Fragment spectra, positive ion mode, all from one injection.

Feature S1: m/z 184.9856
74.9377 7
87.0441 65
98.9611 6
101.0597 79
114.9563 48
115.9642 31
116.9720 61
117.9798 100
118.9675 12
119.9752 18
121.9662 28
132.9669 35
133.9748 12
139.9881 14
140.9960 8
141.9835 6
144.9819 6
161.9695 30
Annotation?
Reads as inorganic or metal-containing ion. Retention time: 378 s.

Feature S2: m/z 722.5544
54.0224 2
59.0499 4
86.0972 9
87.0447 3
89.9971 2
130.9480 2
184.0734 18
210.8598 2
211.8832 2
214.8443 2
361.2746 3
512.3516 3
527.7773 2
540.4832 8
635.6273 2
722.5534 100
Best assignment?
Fragments with one fitting formula: 87.0447 C4H7O2+, 86.0972 C5H12N+, 59.0499 C3H7O+. Retention time: 378 s.

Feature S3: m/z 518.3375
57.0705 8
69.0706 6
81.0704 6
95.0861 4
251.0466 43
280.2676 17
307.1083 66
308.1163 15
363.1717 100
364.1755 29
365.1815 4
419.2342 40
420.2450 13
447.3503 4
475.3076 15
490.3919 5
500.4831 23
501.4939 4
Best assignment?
Best ion formula, uncertain: C30H49NO4P+. Retention time: 380 s.
Peak assignments: 419.2342 C24H36O4P+ loss of C6H13N; 363.1717 C20H28O4P+; 308.1163 C16H21O4P+•; 307.1083 C16H20O4P+; 251.0466 C12H12O4P+; 95.0861 C7H11+; 81.0704 C6H9+; 69.0706 C5H9+; 57.0705 C4H9+
Structure candidates for C30H45O4P [M+NH4]+, most likely first: C=COP(=O)(Oc1ccc(C(C)(C)C)cc1C(C)(C)C)Oc1ccc(C(C)(C)C)cc1C(C)(C)C (in silico) (18%); none of these (82%)

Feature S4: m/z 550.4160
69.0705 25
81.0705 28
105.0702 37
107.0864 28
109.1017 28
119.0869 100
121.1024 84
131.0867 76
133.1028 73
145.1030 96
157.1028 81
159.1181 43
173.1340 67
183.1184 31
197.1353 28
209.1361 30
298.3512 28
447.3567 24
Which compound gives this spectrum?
Fragments with one fitting formula: 109.1017 C8H13+, 107.0864 C8H11+, 105.0702 C8H9+, 81.0705 C6H9+, 69.0705 C5H9+. Retention time: 380 s.

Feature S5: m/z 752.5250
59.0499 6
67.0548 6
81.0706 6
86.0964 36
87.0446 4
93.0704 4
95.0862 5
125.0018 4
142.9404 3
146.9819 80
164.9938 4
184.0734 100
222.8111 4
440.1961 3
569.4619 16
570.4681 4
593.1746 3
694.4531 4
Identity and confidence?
Best ion formula, uncertain: C40H76NNaO8P+. Retention time: 380 s.
Peak assignments: 146.9819 C2H5NaO4P+; 95.0862 C7H11+; 87.0446 C4H7O2+; 86.0964 C5H12N+; 81.0706 C6H9+; 67.0548 C5H7+; 59.0499 C3H7O+

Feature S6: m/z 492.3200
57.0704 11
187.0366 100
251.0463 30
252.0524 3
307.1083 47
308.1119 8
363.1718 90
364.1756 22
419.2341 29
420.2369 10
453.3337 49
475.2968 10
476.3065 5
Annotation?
Best ion formula, uncertain: C28H47NO4P+. Retention time: 381 s.
Peak assignments: 475.2968 C28H44O4P+ loss of NH3; 419.2341 C24H36O4P+ loss of C4H11N; 363.1718 C20H28O4P+; 307.1083 C16H20O4P+; 251.0463 C12H12O4P+; 57.0704 C4H9+
Structure candidates for C28H43O4P [M+NH4]+, most likely first: bis(2,4-ditert-butylphenyl) hydrogen phosphate, CC(C)(C)c1ccc(OP(=O)(O)Oc2ccc(C(C)(C)C)cc2C(C)(C)C)c(C(C)(C)C)c1 (38%); none of these (62%)

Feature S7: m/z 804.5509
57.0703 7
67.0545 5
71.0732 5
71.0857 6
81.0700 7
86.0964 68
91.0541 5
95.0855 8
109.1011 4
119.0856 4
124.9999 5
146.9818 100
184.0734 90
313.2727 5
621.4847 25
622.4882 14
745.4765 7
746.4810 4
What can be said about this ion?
Likely formula C44H80NO8P ([M+Na]+, ion C44H80NNaO8P+). Retention time: 381 s.
Peak assignments: 745.4765 C41H71NaO8P+ loss of C3H9N; 313.2727 C19H37O3+; 146.9818 C2H5NaO4P+; 95.0855 C7H11+; 91.0541 C7H7+; 86.0964 C5H12N+; 81.0700 C6H9+; 71.0857 C5H11+; 67.0545 C5H7+; 57.0703 C4H9+

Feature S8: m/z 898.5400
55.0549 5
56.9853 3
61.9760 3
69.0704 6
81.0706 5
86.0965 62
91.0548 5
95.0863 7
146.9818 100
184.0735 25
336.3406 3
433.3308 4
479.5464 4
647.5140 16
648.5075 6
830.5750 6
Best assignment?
Fragments with one fitting formula: 95.0863 C7H11+, 86.0965 C5H12N+, 81.0706 C6H9+, 69.0704 C5H9+. Retention time: 382 s.

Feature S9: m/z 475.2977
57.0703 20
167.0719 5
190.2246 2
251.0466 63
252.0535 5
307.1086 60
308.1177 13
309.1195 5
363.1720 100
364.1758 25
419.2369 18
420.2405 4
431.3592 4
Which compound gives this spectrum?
Likely formula C28H43O4P ([M+H]+, ion C28H44O4P+). Retention time: 382 s.
Peak assignments: 419.2369 C24H36O4P+ loss of C4H8; 363.1720 C20H28O4P+; 308.1177 C16H21O4P+•; 307.1086 C16H20O4P+; 251.0466 C12H12O4P+; 57.0703 C4H9+
Structure candidates for C28H43O4P [M+H]+, most likely first: bis(2,4-ditert-butylphenyl) hydrogen phosphate, CC(C)(C)c1ccc(OP(=O)(O)Oc2ccc(C(C)(C)C)cc2C(C)(C)C)c(C(C)(C)C)c1 (30%); bis(2,6-ditert-butylphenyl) hydrogen phosphate, CC(C)(C)c1cccc(C(C)(C)C)c1OP(=O)(O)Oc1c(C(C)(C)C)cccc1C(C)(C)C (7%); CC(C)(C)CC(C)(C)c1ccc(OP(=O)(O)Oc2ccc(C(C)(C)CC(C)(C)C)cc2)cc1 (4%); bis(3,5-ditert-butylphenyl) hydrogen phosphate, CC(C)(C)c1cc(OP(=O)(O)Oc2cc(C(C)(C)C)cc(C(C)(C)C)c2)cc(C(C)(C)C)c1 (3%); none of these (56%)

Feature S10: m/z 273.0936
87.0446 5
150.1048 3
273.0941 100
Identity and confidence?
Best ion formula, uncertain: C10H18NaO7+. This ion alone may not settle the call. Retention time: 382 s.
Peak assignments: 273.0941 C10H18NaO7+ precursor; 87.0446 C4H7O2+

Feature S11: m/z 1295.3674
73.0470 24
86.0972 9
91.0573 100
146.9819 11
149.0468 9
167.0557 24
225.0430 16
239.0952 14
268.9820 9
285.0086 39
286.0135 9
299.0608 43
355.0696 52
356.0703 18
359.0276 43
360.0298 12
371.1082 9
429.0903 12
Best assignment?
Reads as siloxane background ion. Retention time: 385 s.

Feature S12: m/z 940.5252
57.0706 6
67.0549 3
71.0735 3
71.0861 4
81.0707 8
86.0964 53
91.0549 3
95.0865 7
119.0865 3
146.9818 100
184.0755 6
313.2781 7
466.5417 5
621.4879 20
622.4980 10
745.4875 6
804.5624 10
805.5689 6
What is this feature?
Fragments with one fitting formula: 95.0865 C7H11+, 86.0964 C5H12N+, 81.0707 C6H9+, 57.0706 C4H9+. Retention time: 387 s.

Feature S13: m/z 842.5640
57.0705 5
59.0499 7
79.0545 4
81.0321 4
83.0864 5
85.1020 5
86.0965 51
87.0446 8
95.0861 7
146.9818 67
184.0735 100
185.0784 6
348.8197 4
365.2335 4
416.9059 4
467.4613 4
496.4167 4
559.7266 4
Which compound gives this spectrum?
Best ion formula, uncertain: C47H82NNaO8P+. Retention time: 388 s.
Peak assignments: 146.9818 C2H5NaO4P+; 95.0861 C7H11+; 87.0446 C4H7O2+; 86.0965 C5H12N+; 85.1020 C6H13+; 83.0864 C6H11+; 81.0321 C3H6NaO+; 59.0499 C3H7O+; 57.0705 C4H9+

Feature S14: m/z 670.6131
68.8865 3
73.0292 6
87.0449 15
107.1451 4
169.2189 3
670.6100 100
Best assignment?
Probably Cer 42:2;O2, C42H81NO3, as [M+Na]+. This ion alone may not settle the call. Retention time: 388 s.
Peak assignments: 670.6100 C42H81NNaO3+ precursor; 87.0449 C4H7O2+; 73.0292 C3H5O2+

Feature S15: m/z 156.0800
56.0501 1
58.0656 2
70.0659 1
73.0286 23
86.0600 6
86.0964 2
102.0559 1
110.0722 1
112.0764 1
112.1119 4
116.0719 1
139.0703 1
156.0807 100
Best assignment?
No annotation. Retention time: 389 s.

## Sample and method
Source: Homo sapiens
MS platform: Q Exactive
Preparation in this study: C18 reversed-phase UHPLC on a Thermo Q Exactive, positive polarity LC-MS/MS acquisition.
Sample: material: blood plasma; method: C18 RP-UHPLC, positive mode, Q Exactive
Study: ONR HumanStudy
